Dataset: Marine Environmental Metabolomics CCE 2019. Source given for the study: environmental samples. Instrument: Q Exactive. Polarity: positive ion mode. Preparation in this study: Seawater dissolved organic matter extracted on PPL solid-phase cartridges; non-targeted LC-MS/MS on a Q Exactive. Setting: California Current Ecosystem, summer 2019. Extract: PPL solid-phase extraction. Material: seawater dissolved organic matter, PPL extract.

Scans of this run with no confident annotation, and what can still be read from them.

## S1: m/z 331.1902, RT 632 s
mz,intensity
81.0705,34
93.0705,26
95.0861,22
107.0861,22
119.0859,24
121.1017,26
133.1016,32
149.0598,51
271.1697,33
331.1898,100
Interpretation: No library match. No formula scored well. Losses from the precursor: C2H4O2 to 271.1697. By mass alone: 119.0859 C9H11+, 107.0861 C8H11+, 95.0861 C7H11+, 93.0705 C7H9+, 81.0705 C6H9+.

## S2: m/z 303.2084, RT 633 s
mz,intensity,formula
75.0003,18,
81.0705,10,C6H9+
85.1018,9,C6H13+
95.0860,16,C7H11+
97.1017,4,C7H13+
107.0860,3,C8H11+
109.1015,8,C8H13+
121.1013,3,
123.1172,4,C9H15+
303.2083,100,precursor
Interpretation: Tentative composition C18H32KO+. This ion alone may not settle the call. Estimated probability 0.61.

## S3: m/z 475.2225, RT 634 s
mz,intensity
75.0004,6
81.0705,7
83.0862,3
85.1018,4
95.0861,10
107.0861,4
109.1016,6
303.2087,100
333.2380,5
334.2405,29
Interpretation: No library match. No formula scored well. By mass alone: 109.1016 C8H13+, 95.0861 C7H11+, 81.0705 C6H9+.
